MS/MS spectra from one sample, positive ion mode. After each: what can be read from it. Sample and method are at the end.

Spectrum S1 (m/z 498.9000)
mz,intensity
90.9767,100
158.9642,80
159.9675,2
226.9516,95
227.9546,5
Likely salt cluster ion: C7H3O10F6Na6+. (p = 0.96). RT 12.5 min.

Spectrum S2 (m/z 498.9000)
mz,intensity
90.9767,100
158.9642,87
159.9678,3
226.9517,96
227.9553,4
Likely salt cluster ion: C7H3O10F6Na6+. (p = 0.96). RT 12.4 min.

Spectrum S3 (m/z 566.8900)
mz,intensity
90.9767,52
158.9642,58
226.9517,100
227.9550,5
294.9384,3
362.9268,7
Reads as inorganic or metal-containing ion. (p = 0.80). RT 12.5 min.

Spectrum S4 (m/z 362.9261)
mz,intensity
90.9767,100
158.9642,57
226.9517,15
Likely salt cluster ion: C5H5O10Na6+. (p = 0.94). RT 12.5 min.

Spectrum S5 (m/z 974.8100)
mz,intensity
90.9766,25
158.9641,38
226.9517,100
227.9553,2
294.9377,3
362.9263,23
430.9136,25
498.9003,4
Likely salt cluster ion: C14H10O24F6Na13+. (p = 0.88). RT 12.4 min.

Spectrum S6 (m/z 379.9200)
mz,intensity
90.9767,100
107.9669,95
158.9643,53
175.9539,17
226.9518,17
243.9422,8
Reads as inorganic or metal-containing ion. (p = 0.80). RT 12.3 min.

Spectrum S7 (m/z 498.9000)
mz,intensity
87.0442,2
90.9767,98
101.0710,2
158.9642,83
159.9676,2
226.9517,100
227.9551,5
Likely salt cluster ion: C7H3O10F6Na6+. (p = 0.96). RT 12.3 min.

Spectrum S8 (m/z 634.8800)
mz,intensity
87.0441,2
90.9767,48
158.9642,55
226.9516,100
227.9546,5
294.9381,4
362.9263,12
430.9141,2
Reads as inorganic or metal-containing ion. (p = 0.80). RT 12.3 min.

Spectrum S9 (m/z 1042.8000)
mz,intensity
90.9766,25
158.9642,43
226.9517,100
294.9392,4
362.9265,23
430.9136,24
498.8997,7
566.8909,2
Likely salt cluster ion: C15H11O26F6Na14+. (p = 0.90). RT 12.4 min.

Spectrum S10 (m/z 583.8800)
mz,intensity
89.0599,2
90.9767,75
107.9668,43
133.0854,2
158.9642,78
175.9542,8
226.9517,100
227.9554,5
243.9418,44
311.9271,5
Reads as inorganic or metal-containing ion. (p = 0.80). RT 12.4 min.

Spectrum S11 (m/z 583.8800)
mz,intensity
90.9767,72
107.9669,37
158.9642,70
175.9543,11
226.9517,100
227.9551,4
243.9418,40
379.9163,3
Reads as inorganic or metal-containing ion. (p = 0.80). RT 12.3 min.

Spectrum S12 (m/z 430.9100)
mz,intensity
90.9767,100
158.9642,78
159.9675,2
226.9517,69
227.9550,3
Reads as inorganic or metal-containing ion. (p = 0.80). RT 12.6 min.

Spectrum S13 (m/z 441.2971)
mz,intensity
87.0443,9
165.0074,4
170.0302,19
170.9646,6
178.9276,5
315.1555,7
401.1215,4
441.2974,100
Ion formula probably C26H42NaO4+. RT 12.3 min.

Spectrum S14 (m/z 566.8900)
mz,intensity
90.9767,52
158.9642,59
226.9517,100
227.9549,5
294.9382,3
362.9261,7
Reads as inorganic or metal-containing ion. (p = 0.80). RT 12.2 min.

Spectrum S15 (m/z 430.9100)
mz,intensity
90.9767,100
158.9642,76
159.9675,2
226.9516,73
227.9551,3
Reads as inorganic or metal-containing ion. (p = 0.80). RT 12.4 min.

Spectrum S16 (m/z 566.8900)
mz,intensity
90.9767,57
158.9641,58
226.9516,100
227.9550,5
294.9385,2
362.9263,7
Reads as inorganic or metal-containing ion. (p = 0.80). RT 12.3 min.

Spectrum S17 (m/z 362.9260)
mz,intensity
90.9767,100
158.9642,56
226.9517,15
Likely salt cluster ion: C5H5O10Na6+. (p = 0.94). RT 12.3 min.

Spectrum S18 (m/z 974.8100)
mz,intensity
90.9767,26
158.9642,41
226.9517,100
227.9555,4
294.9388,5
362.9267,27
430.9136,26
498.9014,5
Likely salt cluster ion: C14H10O24F6Na13+. (p = 0.88). RT 12.5 min.

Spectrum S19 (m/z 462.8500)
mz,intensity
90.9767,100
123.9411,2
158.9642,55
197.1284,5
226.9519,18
Likely salt cluster ion: C4H8O10Cl2Na6K+. (p = 0.87). RT 12.4 min.

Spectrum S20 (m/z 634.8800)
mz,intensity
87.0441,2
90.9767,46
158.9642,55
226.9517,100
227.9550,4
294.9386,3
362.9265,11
Reads as inorganic or metal-containing ion. (p = 0.80). RT 12.5 min.

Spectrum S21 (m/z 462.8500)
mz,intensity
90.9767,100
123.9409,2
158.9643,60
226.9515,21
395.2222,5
Likely salt cluster ion: C4H8O10Cl2Na6K+. (p = 0.87). RT 12.5 min.

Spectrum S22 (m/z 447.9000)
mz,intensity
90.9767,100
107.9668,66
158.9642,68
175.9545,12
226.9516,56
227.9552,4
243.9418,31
Reads as inorganic or metal-containing ion. (p = 0.80). RT 12.5 min.

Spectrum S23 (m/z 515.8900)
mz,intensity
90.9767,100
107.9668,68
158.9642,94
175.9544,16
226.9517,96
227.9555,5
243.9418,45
Reads as inorganic or metal-containing ion. (p = 0.80). RT 12.2 min.

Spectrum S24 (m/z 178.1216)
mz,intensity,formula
88.0216,5,
91.0543,15,C7H7+ loss of C4H9NO
96.0808,2,C6H10N+ loss of C5H6O
119.0492,46,C8H7O+ loss of C3H9N
120.0526,6,
121.0761,5,
136.0867,6,
137.0818,2,
137.1073,4,
138.0664,6,
138.1023,2,
161.1071,4,
162.1027,4,
178.1224,100,C11H16NO+ (precursor)
Ion formula C11H16NO+; adduct and structure open. A better scan would help confirm this. (p = 0.96). RT 12.3 min.
Possible structures for C11H16NO [M]+ (probability): (2-formylphenyl)methyl-trimethylazanium, C[N+](C)(C)Cc1ccccc1C=O (7%) | (3-formylphenyl)methyl-trimethylazanium, C[N+](C)(C)Cc1cccc(C=O)c1 (4%) | other (89%)

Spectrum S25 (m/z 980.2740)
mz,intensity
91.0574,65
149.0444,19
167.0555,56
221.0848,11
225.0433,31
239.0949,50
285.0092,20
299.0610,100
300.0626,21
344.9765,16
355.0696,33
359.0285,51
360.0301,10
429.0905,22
Reads as siloxane background ion. (p = 0.95). RT 12.5 min.

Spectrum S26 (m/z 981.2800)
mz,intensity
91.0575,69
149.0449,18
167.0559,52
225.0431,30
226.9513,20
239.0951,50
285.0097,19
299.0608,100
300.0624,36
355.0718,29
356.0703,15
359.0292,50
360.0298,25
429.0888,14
Reads as siloxane background ion. (p = 0.95). RT 12.2 min.

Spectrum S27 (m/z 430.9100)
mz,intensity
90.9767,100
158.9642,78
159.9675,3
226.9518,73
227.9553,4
Reads as inorganic or metal-containing ion. (p = 0.80). RT 12.3 min.

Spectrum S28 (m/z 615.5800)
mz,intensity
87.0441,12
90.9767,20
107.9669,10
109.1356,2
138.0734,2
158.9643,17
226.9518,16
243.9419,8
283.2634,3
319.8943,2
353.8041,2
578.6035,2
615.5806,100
Reads as inorganic or metal-containing ion. (p = 0.80). RT 12.3 min.

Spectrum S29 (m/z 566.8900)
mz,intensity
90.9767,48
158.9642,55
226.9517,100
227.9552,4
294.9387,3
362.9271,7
Reads as inorganic or metal-containing ion. (p = 0.80). RT 12.4 min.

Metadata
Source given for the study: environmental samples
Acquired on: Q Exactive
Study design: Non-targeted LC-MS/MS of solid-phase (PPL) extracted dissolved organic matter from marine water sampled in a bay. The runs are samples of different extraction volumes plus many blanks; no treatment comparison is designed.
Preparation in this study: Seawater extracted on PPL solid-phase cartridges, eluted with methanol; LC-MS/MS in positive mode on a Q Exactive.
Sample metadata: method: positive mode; extract: PPL solid-phase extraction; material: seawater dissolved organic matter
Study: Marine DOM Hawaii K-Bay Survey
